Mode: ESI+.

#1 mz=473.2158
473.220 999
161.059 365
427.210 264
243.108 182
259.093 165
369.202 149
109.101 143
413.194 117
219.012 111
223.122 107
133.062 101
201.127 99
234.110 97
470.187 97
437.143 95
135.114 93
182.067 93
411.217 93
Mass differences fit CH2O2 to 427.210, C2H4O2 to 413.194. Small ions: 109.101 C8H13+. Ranked ion formulas (unconfirmed): C25H30N4NaO4+ (83% of fragment height). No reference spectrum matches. Observed at 186 s.

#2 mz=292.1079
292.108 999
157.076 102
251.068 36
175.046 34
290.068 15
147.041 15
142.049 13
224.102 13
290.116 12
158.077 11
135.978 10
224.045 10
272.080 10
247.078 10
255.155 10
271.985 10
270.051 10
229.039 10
Ion formula probably C17H14N3O2+. Estimated probability 0.57. Observed at 184 s.
Fragment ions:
- m/z 157.076 C10H9N2+ (loss of C7H5NO2)
- m/z 251.068 C14H9N3O2+•
- m/z 292.108 C17H14N3O2+ (precursor)

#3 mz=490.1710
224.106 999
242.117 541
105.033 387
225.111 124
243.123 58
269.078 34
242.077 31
Ion formula probably C24H28NO10+. Estimated probability 0.77. Observed at 182 s.
Fragment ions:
- m/z 105.033 C7H5O+
- m/z 224.106 C15H14NO+
- m/z 242.117 C15H16NO2+

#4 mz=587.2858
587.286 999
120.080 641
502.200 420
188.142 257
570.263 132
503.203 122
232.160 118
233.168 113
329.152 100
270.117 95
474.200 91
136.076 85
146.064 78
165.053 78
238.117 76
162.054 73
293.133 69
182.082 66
Ion C33H39N4O6+, likely [M+H]+ of C33H38N4O6; structure open. Estimated probability 0.84. Observed at 181 s.
Fragment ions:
- m/z 120.080 C8H10N+
- m/z 136.076 C8H10NO+
- m/z 162.054 C9H8NO2+
- m/z 188.142 C13H18N+
- m/z 238.117 C11H16N3O3+
- m/z 293.133 C23H17+
- m/z 329.152 C23H21O2+
- m/z 474.200 C27H28N3O5+ (loss of C6H11NO)
- m/z 587.286 C33H39N4O6+ (precursor)

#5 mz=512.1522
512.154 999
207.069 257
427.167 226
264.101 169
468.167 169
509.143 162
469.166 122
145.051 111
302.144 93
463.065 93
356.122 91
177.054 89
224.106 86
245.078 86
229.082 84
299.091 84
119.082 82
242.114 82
Ion formula probably C24H27NNaO10+. This scan alone may not settle the call. Observed at 183 s.

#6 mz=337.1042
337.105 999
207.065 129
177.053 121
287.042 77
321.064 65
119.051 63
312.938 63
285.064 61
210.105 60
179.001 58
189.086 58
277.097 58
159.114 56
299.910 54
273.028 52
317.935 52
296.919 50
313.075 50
Ion formula probably C18H18NaO5+. Observed at 180 s.

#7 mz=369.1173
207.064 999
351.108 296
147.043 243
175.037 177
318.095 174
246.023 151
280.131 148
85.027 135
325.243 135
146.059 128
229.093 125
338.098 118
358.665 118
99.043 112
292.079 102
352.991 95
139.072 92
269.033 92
Ion C17H21O9+, likely [M+H]+ of C17H20O9; structure open. Estimated probability 0.83. Observed at 186 s.
Fragment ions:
- m/z 99.043 C5H7O2+
- m/z 147.043 C9H7O2+
- m/z 207.064 C11H11O4+ (loss of C6H10O5)
- m/z 292.079 C11H16O9+•
- m/z 318.095 C13H18O9+•
- m/z 338.098 C16H18O8+•
- m/z 351.108 C17H19O8+ (loss of H2O)

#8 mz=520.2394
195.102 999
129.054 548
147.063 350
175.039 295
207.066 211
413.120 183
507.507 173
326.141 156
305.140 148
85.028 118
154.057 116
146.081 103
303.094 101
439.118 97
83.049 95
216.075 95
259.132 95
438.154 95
Ion formula probably C23H38NO12+. This scan alone may not settle the call. Observed at 176 s.

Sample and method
Sample origin: Citrus sinensis
Mass spectrometer: maXis 4G
Preparation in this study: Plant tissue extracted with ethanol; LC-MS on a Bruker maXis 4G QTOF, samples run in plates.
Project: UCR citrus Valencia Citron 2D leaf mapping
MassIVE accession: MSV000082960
